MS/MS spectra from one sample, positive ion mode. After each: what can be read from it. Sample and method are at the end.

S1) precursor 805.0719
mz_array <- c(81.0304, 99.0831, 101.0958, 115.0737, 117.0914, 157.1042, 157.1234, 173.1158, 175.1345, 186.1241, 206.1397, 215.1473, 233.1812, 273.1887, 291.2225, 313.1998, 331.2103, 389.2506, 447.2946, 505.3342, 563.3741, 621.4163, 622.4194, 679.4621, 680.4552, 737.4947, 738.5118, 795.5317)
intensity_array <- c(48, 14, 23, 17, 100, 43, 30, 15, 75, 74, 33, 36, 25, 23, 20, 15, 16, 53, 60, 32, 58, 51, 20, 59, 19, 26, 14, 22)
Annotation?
Small ions: 157.1234 C9H17O2+, 117.0914 C6H13O2+. Formula: undetermined. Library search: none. RT = 8.7 min

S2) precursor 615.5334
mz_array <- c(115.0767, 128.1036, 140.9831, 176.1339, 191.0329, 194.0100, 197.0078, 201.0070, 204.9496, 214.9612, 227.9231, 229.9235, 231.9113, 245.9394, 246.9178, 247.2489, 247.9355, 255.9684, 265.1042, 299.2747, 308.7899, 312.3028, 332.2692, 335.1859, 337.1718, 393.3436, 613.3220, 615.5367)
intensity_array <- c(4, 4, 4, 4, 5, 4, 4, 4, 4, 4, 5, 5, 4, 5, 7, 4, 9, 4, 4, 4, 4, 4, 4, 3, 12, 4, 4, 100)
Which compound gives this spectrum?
Best ion formula, uncertain: C38H72NaO4+. Another ion of the same compound would help confirm this. RT = 8.7 min

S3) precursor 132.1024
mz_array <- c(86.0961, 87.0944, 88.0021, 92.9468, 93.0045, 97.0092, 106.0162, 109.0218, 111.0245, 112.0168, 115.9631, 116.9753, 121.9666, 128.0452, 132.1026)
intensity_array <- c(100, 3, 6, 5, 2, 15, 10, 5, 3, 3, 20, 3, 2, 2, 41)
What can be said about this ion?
Tentatively Leucine, CC(C)CC(N)C(=O)O or a related isomer (C6H13NO2, [M+H]+). Likely class: Carboxylic acids and derivatives. RT = 8.8 min.
Candidates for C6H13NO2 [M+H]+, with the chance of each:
Leucine, CC(C)CC(N)C(=O)O, p=51%
Isoleucine, CCC(C)C(N)C(=O)O, p=7%
not listed, p=42%
Assigned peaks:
86.0961 C5H12N+
132.1026 C6H14NO2+ precursor

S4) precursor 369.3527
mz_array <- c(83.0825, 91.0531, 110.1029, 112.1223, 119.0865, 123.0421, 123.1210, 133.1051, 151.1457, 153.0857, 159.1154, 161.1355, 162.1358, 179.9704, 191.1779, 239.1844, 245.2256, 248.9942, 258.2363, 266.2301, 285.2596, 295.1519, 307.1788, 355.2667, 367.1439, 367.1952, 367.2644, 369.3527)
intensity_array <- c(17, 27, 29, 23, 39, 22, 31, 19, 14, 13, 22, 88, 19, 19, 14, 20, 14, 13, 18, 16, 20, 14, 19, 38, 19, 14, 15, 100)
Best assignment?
Best ion formula, uncertain: C27H45+. A better scan would help confirm this. Much of the strong signal is not assigned to this ion. RT = 8.8 min

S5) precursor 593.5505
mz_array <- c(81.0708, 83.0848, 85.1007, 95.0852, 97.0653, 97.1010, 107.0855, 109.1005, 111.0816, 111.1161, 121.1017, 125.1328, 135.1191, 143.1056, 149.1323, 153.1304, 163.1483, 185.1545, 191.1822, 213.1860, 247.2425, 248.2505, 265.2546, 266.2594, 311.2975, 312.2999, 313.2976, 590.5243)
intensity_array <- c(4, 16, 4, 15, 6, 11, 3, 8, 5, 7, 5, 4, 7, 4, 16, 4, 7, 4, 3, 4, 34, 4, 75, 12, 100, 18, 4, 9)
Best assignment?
Ion formula C38H73O4+; adduct and structure open. Likely class: Fatty Acyls. RT = 8.8 min.
Assigned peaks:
95.0852 C7H11+
97.0653 C6H9O+
97.1010 C7H13+
111.0816 C7H11O+
121.1017 C9H13+
149.1323 C11H17+
163.1483 C12H19+
247.2425 C18H31+
265.2546 C18H33O+

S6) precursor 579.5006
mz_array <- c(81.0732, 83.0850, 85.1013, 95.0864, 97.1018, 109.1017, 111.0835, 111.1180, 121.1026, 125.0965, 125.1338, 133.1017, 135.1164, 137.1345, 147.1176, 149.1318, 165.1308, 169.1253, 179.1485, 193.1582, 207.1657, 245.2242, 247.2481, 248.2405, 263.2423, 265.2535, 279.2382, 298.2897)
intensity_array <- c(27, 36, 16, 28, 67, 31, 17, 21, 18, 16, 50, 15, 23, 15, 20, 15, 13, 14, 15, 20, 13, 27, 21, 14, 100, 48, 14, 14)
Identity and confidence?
Best ion formula, uncertain: C36H67O5+. RT = 8.8 min

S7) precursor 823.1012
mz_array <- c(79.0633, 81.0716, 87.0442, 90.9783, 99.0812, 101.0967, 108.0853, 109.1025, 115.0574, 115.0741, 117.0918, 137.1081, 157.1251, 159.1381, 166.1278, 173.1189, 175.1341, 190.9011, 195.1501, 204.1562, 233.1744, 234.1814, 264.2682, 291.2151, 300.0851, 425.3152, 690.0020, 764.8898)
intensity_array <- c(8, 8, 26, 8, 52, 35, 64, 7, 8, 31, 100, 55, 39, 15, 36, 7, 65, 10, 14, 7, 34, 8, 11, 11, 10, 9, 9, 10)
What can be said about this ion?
Small ions: 137.1081 C8H13N2+, 117.0918 C6H13O2+, 101.0967 C6H13O+, 99.0812 C6H11O+, 87.0442 C4H7O2+. Formula: undetermined. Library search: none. RT = 8.9 min

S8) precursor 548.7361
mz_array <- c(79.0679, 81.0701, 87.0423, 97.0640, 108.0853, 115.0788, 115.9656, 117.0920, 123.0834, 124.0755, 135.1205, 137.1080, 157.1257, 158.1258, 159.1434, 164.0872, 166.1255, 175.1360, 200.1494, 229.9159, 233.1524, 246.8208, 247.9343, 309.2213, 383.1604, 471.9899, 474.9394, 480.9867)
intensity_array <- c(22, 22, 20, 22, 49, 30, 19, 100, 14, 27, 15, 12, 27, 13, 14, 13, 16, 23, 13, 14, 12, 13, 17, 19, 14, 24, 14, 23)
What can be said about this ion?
Small ions: 137.1080 C8H13N2+, 117.0920 C6H13O2+, 81.0701 C6H9+. Formula: undetermined. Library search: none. RT = 8.9 min

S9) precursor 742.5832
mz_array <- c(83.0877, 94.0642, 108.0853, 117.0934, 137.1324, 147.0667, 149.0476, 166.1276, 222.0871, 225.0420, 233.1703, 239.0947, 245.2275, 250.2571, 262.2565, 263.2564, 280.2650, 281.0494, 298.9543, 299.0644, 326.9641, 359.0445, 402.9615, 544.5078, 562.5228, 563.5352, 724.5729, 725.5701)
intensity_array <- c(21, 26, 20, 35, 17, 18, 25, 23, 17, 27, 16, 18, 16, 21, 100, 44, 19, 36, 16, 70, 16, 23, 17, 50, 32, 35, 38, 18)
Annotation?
Precursor loses H2O to 724.5729. Small ions: 137.1324 C10H17+. Formula: undetermined. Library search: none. RT = 8.9 min

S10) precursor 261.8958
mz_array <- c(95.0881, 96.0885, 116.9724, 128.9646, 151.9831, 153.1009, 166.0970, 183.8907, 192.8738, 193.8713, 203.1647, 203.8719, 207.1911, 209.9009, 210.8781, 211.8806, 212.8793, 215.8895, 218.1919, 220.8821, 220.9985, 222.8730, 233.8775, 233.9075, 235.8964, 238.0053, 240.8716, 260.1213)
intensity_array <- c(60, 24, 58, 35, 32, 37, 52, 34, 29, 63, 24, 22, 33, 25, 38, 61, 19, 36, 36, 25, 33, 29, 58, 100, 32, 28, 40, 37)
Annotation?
Reads as inorganic or metal-containing ion. RT = 8.9 min

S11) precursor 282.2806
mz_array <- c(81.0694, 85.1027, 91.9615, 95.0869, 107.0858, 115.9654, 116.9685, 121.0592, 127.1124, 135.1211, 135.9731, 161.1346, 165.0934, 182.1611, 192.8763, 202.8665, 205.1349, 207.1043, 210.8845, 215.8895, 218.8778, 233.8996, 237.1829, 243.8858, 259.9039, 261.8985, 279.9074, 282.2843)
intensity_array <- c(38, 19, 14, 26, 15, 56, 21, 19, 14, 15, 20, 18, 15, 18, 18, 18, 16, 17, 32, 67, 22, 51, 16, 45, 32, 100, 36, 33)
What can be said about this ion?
Small ions: 127.1124 C8H15O+, 81.0694 C6H9+. Formula: undetermined. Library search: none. RT = 9.0 min

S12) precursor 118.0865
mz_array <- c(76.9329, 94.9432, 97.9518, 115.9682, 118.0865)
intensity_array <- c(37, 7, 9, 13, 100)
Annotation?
Ion formula C5H12NO2+; adduct and structure open. RT = 9.1 min

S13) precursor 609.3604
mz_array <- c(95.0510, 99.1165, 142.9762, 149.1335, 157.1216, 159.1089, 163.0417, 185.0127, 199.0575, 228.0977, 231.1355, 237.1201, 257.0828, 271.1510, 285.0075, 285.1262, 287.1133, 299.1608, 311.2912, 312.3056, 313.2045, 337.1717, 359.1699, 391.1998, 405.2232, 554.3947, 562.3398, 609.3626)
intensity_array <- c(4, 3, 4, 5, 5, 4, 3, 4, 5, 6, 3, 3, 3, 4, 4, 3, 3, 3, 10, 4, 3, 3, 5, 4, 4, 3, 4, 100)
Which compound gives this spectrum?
Small ions: 149.1335 C11H17+, 99.1165 C7H15+. Formula: undetermined. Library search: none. RT = 9.1 min

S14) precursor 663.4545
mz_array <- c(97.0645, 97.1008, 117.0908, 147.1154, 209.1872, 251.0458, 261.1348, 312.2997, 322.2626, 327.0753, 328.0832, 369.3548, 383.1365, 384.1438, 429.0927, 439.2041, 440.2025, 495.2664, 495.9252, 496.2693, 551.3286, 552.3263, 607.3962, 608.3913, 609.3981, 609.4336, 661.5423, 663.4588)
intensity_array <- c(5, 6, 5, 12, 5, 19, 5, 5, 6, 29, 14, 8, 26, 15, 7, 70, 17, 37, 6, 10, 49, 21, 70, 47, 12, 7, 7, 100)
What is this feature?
Ion formula C42H64O4P+; adduct and structure open. A better scan would help confirm this. RT = 9.1 min

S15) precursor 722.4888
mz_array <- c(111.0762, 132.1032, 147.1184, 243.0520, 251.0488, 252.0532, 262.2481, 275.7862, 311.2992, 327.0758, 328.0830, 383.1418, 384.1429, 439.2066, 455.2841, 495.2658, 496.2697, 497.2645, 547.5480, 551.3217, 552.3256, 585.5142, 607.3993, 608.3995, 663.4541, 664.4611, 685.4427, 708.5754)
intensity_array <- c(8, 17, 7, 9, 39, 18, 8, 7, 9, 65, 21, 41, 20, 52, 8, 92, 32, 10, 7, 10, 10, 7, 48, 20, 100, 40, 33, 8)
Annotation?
Best ion formula, uncertain: C44H69NO5P+. RT = 9.1 min.
Assigned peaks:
147.1184 C11H15+
251.0488 C12H12O4P+
383.1418 C22H24O4P+
439.2066 C26H32O4P+
495.2658 C30H40O4P+
552.3256 C33H47NO4P+
608.3995 C38H57O4P+•
663.4541 C42H64O4P+
664.4611 C42H65O4P+•

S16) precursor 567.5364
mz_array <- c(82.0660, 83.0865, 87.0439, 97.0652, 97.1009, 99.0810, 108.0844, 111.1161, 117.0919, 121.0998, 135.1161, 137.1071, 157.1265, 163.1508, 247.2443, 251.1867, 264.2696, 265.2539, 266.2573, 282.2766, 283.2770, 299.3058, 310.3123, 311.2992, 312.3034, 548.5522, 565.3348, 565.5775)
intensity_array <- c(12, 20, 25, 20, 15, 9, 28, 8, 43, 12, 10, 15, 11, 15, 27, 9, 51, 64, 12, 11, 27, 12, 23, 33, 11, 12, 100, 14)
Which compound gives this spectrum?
Best ion formula, uncertain: C36H71O4+. A better scan would help confirm this. Much of the strong signal is not assigned to this ion. RT = 9.1 min

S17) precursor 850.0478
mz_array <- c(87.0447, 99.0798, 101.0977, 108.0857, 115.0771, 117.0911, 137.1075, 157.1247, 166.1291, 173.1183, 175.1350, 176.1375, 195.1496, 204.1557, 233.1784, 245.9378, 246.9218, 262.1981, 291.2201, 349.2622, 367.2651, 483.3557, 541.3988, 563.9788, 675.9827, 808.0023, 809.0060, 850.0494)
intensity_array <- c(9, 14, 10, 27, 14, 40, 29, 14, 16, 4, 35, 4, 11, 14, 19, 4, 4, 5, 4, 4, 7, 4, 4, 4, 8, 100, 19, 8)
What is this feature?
Precursor loses C3H6 to 808.0023. Small ions: 137.1075 C8H13N2+, 87.0447 C4H7O2+. Formula: undetermined. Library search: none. RT = 9.2 min

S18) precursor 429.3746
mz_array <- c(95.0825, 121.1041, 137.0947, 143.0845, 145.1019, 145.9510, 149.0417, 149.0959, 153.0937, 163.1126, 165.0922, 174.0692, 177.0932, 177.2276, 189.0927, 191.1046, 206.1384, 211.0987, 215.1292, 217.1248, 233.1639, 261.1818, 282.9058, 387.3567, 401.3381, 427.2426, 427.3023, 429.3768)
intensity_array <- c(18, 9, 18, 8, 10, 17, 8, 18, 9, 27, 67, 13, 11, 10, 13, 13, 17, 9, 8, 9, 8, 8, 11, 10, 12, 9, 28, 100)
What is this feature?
Ion formula C29H49O2+; adduct and structure open. RT = 9.2 min

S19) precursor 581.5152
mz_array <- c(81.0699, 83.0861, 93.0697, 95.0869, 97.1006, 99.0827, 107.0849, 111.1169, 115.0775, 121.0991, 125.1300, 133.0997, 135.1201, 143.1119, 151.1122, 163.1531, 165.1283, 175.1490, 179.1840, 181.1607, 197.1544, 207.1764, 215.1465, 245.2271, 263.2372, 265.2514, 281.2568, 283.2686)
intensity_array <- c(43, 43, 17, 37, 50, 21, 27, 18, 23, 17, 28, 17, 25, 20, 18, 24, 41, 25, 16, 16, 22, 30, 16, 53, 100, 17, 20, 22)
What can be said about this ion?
Best ion formula, uncertain: C36H69O5+. A better scan would help confirm this. RT = 9.2 min

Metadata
Organism: Homo sapiens
Mass spectrometer: maXis
This injection: cesarean delivery: No; extract: 90% ethanol; treatment: antibiotic use: Never; clinical group: rotavirus vaccine responder; material: stool
Study: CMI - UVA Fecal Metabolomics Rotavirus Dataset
Keywords: CMI, GNPS, Fecal, Metabolomics
Repository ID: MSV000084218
